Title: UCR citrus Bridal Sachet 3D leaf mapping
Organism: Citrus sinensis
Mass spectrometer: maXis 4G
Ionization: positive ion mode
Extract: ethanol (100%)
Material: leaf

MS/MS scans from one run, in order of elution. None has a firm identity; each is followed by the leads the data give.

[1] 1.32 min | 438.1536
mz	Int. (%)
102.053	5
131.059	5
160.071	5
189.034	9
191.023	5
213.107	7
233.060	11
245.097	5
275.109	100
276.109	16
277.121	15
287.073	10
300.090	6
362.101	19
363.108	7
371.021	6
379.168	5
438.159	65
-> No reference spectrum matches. Ranked ion formulas (unconfirmed): C16H28N3O9S+ (score 0.10, explains 89%).

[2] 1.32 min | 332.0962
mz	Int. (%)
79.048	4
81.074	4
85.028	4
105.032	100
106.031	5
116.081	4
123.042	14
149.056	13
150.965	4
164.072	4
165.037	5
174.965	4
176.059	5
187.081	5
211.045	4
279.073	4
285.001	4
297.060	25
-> Likely formula C13H14O9 ([M+NH4]+, ion C13H18NO9+). A better scan would help confirm this. Estimated probability 0.91.
Chance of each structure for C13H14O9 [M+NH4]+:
  30% 2-benzoyloxy-3,4,5-trihydroxyhexanedioic acid, O=C(OC(C(=O)O)C(O)C(O)C(O)C(=O)O)c1ccccc1
  70% not listed
Peak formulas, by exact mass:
  m/z 297.060 C13H13O8+ (H2O + NH3 lost)
  m/z 105.032 C7H5O+
  m/z 85.028 C4H5O2+

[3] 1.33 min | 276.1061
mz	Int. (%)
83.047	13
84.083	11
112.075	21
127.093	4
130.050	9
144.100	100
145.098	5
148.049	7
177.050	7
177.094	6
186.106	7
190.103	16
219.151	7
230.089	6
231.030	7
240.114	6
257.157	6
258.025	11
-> Tentative composition C11H18NO7+. A better scan would help confirm this. Estimated probability 0.84.
Peak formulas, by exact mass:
  m/z 144.100 C7H14NO2+
  m/z 130.050 C5H8NO3+
  m/z 112.075 C6H10NO+
  m/z 83.047 C5H7O+

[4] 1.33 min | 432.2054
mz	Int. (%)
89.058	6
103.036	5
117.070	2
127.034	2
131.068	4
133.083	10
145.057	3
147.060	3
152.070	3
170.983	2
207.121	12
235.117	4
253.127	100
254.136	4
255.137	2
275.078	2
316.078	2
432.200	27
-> Likely formula C16H30O12 ([M+NH4]+, ion C16H34NO12+). Estimated probability 0.85.
Peak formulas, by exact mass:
  m/z 253.127 C10H21O7+
  m/z 235.117 C10H19O6+
  m/z 207.121 C9H19O5+
  m/z 131.068 C6H11O3+
  m/z 89.058 C4H9O2+

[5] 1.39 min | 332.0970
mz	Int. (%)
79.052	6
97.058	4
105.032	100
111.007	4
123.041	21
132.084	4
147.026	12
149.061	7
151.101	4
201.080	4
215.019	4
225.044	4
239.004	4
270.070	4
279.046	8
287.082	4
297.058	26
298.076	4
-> Likely formula C13H14O9 ([M+NH4]+, ion C13H18NO9+). A better scan would help confirm this. Estimated probability 0.93.
Chance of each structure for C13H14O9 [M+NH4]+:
  45% 2-benzoyloxy-3,4,5-trihydroxyhexanedioic acid, O=C(OC(C(=O)O)C(O)C(O)C(O)C(=O)O)c1ccccc1
  4% O=C(OC(C(O)C(=O)O)C(O)C(O)C(=O)O)c1ccccc1 (in silico)
  51% not listed
Peak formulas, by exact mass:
  m/z 297.058 C13H13O8+ (H2O + NH3 lost)
  m/z 279.046 C13H11O7+ (2 H2O + NH3 lost)
  m/z 215.019 C8H7O7+
  m/z 105.032 C7H5O+
  m/z 79.052 C6H7+

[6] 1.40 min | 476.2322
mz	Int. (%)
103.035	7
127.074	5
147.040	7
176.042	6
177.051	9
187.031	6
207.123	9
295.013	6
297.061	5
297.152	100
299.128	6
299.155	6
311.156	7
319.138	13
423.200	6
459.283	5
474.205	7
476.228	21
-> Tentative composition C18H38NO13+. A better scan would help confirm this. Estimated probability 0.70.
Peak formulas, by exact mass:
  m/z 476.228 precursor
  m/z 297.152 C12H25O8+
  m/z 207.123 C9H19O5+
  m/z 127.074 C7H11O2+

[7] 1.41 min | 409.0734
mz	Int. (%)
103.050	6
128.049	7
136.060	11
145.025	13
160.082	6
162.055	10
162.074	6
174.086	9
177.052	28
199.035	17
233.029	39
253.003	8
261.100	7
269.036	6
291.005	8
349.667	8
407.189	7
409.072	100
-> [M+Na]+ of C16H18O11, probably O-Feruloylgalactaric acid, COc1cc(C=CC(=O)OC(C(=O)O)C(O)C(O)C(O)C(=O)O)ccc1O. Likely class: Organooxygen compounds. A better scan would help confirm this. Estimated probability 0.80.
Chance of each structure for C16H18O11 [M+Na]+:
  80% O-Feruloylgalactaric acid, COc1cc(C=CC(=O)OC(C(=O)O)C(O)C(O)C(O)C(=O)O)ccc1O
  20% not listed
Peak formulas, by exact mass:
  m/z 409.072 precursor
  m/z 233.029 C8H9O8+
  m/z 199.035 C10H8NaO3+
  m/z 177.052 C8H10NaO3+
  m/z 145.025 C7H6NaO2+

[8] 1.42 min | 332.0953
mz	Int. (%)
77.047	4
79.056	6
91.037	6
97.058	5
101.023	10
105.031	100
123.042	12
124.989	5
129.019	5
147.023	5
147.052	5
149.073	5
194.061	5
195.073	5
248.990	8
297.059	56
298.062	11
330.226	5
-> The ion is C13H18NO9+. A better scan would help confirm this. Much of the strong signal is not assigned to this ion.

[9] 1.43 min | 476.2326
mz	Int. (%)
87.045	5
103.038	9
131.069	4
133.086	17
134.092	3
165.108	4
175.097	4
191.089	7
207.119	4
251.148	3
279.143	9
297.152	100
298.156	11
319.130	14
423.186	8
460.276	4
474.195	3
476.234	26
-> Tentative composition C18H38NO13+. Estimated probability 0.71.
Chance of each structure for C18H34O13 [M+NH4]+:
  12% O=C(O)COCCOCCOCCOCCOCCOC1OC(CO)C(O)C(O)C1O (in silico)
  88% not listed
Peak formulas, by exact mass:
  m/z 476.234 precursor
  m/z 423.186 C18H31O11+ (2 H2O + NH3 lost)
  m/z 297.152 C12H25O8+
  m/z 279.143 C12H23O7+
  m/z 191.089 C8H15O5+
  m/z 133.086 C6H13O3+
  m/z 103.038 C4H7O3+
  m/z 87.045 C4H7O2+

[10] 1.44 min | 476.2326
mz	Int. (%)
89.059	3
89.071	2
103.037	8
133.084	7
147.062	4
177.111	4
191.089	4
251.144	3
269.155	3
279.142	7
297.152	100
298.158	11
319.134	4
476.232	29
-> Tentative composition C18H38NO13+. Estimated probability 0.71.
Chance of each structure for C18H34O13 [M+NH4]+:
  12% O=C(O)COCCOCCOCCOCCOCCOC1OC(CO)C(O)C(O)C1O (in silico)
  88% not listed
Peak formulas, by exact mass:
  m/z 476.232 precursor
  m/z 297.152 C12H25O8+
  m/z 279.142 C12H23O7+
  m/z 133.084 C6H13O3+
  m/z 103.037 C4H7O3+

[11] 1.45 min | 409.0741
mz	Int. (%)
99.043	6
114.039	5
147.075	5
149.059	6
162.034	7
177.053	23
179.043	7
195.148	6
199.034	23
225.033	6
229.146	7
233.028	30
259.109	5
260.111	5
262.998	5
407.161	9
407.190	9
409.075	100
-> Tentative composition C16H18NaO11+. A better scan would help confirm this.

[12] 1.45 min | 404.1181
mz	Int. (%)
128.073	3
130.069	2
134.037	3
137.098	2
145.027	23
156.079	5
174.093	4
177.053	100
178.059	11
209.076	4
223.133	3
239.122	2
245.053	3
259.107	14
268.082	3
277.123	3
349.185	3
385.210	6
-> [M+NH4]+ of C16H18O11, probably O-Feruloylgalactaric acid, COc1cc(C=CC(=O)OC(C(=O)O)C(O)C(O)C(O)C(=O)O)ccc1O. Estimated probability 0.77.
Chance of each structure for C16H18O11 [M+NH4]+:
  77% O-Feruloylgalactaric acid, COc1cc(C=CC(=O)OC(C(=O)O)C(O)C(O)C(O)C(=O)O)ccc1O
  23% not listed
Peak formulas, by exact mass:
  m/z 177.053 C10H9O3+ feruloyl acylium
  m/z 156.079 C11H10N+
  m/z 145.027 C9H5O2+

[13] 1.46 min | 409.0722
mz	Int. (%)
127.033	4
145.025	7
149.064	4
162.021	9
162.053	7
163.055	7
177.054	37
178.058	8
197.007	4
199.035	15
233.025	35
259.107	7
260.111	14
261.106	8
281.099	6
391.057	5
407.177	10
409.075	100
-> Tentative composition C16H18NaO11+. A better scan would help confirm this. Estimated probability 0.82.
Chance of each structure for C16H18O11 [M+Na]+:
  14% O-Feruloylgalactaric acid, COc1cc(C=CC(=O)OC(C(=O)O)C(O)C(O)C(O)C(=O)O)ccc1O
  86% not listed
Peak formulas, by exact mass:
  m/z 409.075 precursor
  m/z 199.035 C10H8NaO3+
  m/z 177.054 C10H9O3+
  m/z 163.055 C13H7+
  m/z 145.025 C7H6NaO2+

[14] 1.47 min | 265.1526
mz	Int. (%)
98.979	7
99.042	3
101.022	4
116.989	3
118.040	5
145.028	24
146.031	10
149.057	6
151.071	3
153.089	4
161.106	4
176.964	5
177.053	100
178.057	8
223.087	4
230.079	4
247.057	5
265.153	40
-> [M+H]+ of C14H20N2O3, probably Feruloylputrescine, COc1cc(C=CC(=O)NCCCCN)ccc1O. A better scan would help confirm this. Estimated probability 0.72.
Chance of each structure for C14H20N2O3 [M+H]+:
  72% Feruloylputrescine, COc1cc(C=CC(=O)NCCCCN)ccc1O
  6% COc1ccc(C=CC(=O)NCCCCN)cc1O
  22% not listed
Peak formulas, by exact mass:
  m/z 265.153 precursor
  m/z 177.053 C10H9O3+ feruloyl acylium
  m/z 145.028 C9H5O2+

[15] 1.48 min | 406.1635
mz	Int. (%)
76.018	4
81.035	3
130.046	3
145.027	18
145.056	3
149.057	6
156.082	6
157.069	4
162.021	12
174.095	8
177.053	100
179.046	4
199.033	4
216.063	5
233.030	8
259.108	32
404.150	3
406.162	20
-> The ion is C24H24NO5+. A better scan would help confirm this. Estimated probability 0.91.
Peak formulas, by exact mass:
  m/z 406.162 precursor
  m/z 216.063 C12H10NO3+
  m/z 177.053 C10H9O3+
  m/z 145.027 C9H5O2+

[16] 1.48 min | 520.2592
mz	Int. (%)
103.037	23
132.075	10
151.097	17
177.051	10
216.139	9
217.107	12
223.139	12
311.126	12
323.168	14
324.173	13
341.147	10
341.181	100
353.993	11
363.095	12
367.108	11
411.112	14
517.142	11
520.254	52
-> Tentative composition C20H42NO14+. A better scan would help confirm this. Estimated probability 0.73.
Chance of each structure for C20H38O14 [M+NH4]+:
  10% O=C(O)COCCOCCOCCOCCOCCOCCOC1OC(CO)C(O)C(O)C1O (in silico)
  90% not listed
Peak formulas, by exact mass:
  m/z 520.254 precursor
  m/z 367.108 C10H23O14+
  m/z 341.181 C14H29O9+
  m/z 323.168 C14H27O8+
  m/z 217.107 C10H17O5+
  m/z 216.139 C14H18NO+
  m/z 151.097 C6H15O4+
  m/z 103.037 C4H7O3+

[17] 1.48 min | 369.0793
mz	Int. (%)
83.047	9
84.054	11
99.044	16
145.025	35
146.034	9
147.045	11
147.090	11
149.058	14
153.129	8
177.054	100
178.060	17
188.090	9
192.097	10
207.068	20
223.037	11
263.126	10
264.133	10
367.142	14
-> Likely formula C16H16O10 ([M+H]+, ion C16H17O10+). A better scan would help confirm this. Estimated probability 0.74.
Peak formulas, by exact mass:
  m/z 177.054 C10H9O3+
  m/z 149.058 C9H9O2+
  m/z 147.045 C9H7O2+
  m/z 99.044 C5H7O2+

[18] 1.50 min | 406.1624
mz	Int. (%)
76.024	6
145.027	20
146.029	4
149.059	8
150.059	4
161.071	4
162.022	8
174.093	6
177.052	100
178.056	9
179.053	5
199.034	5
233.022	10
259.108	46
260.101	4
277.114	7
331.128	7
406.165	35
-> The ion is C24H24NO5+. A better scan would help confirm this. Estimated probability 0.91.
Peak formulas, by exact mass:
  m/z 406.165 precursor
  m/z 177.052 C10H9O3+
  m/z 149.059 C9H9O2+
  m/z 145.027 C9H5O2+

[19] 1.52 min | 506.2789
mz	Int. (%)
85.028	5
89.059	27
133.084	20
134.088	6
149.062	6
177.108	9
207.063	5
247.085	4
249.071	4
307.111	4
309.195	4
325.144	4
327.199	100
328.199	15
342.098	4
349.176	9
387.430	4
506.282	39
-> Likely formula C20H40O13 ([M+NH4]+, ion C20H44NO13+). Likely class: Organooxygen compounds. A better scan would help confirm this. Estimated probability 0.87.
Chance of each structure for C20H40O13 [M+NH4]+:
  16% OCCOCCOCCOCCOCCOCCOCCOC1OC(CO)C(O)C(O)C1O (in silico)
  84% not listed
Peak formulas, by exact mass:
  m/z 506.282 precursor
  m/z 327.199 C14H31O8+
  m/z 207.063 C11H11O4+
  m/z 133.084 C6H13O3+
  m/z 89.059 C4H9O2+
  m/z 85.028 C4H5O2+

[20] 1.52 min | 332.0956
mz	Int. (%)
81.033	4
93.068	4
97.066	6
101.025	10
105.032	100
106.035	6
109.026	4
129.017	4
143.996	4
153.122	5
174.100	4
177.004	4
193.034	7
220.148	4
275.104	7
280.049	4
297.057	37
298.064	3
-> Likely formula C13H14O9 ([M+NH4]+, ion C13H18NO9+). A better scan would help confirm this. Estimated probability 0.91.
Chance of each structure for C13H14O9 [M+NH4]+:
  45% 2-benzoyloxy-3,4,5-trihydroxyhexanedioic acid, O=C(OC(C(=O)O)C(O)C(O)C(O)C(=O)O)c1ccccc1
  4% O=C(OC(C(O)C(=O)O)C(O)C(O)C(=O)O)c1ccccc1 (in silico)
  51% not listed
Peak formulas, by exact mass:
  m/z 297.057 C13H13O8+ (H2O + NH3 lost)
  m/z 193.034 C6H9O7+
  m/z 129.017 C5H5O4+
  m/z 109.026 C6H5O2+
  m/z 105.032 C7H5O+

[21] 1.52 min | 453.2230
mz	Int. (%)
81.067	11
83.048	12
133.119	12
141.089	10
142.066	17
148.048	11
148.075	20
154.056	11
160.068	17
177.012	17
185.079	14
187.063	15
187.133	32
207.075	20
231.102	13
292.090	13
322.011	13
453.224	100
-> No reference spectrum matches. No confident formula.

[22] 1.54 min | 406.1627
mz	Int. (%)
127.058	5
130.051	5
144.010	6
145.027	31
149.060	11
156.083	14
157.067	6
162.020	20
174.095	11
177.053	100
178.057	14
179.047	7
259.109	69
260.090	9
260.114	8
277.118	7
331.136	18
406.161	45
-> The ion is C24H24NO5+. A better scan would help confirm this. Estimated probability 0.91.
Peak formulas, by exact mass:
  m/z 406.161 precursor
  m/z 260.090 C14H14NO4+
  m/z 259.109 C19H15O+
  m/z 179.047 C13H7O+
  m/z 177.053 C10H9O3+
  m/z 149.060 C9H9O2+
  m/z 145.027 C9H5O2+

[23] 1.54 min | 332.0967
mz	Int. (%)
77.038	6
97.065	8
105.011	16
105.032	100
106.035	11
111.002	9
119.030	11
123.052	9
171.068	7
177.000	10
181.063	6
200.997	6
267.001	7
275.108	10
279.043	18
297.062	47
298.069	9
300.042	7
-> Likely formula C13H14O9 ([M+NH4]+, ion C13H18NO9+). A better scan would help confirm this. Estimated probability 0.93.
Chance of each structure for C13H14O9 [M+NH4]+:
  45% 2-benzoyloxy-3,4,5-trihydroxyhexanedioic acid, O=C(OC(C(=O)O)C(O)C(O)C(O)C(=O)O)c1ccccc1
  4% O=C(OC(C(O)C(=O)O)C(O)C(O)C(=O)O)c1ccccc1 (in silico)
  51% not listed
Peak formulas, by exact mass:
  m/z 297.062 C13H13O8+ (H2O + NH3 lost)
  m/z 105.032 C7H5O+
  m/z 97.065 C6H9O+
  m/z 77.038 C6H5+

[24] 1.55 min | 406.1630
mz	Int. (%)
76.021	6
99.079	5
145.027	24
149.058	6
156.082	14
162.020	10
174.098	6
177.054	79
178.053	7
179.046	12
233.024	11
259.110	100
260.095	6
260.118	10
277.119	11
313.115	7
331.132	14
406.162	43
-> Tentative composition C24H24NO5+. A better scan would help confirm this. Estimated probability 0.82.
Peak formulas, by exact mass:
  m/z 406.162 precursor
  m/z 331.132 C22H19O3+ (C2H5NO2 lost)
  m/z 277.119 C19H17O2+
  m/z 259.110 C19H15O+
  m/z 177.054 C10H9O3+
  m/z 149.058 C9H9O2+
  m/z 145.027 C9H5O2+
  m/z 99.079 C6H11O+

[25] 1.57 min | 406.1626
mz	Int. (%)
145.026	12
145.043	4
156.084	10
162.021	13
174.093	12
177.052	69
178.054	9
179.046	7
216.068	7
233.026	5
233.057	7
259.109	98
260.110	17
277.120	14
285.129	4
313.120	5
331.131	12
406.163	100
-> The ion is C24H24NO5+. A better scan would help confirm this. Estimated probability 0.91.
Peak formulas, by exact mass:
  m/z 406.163 precursor
  m/z 331.131 C22H19O3+ (C2H5NO2 lost)
  m/z 313.120 C22H17O2+ (C2H7NO3 lost)
  m/z 277.120 C19H17O2+
  m/z 259.109 C19H15O+
  m/z 233.057 C16H9O2+
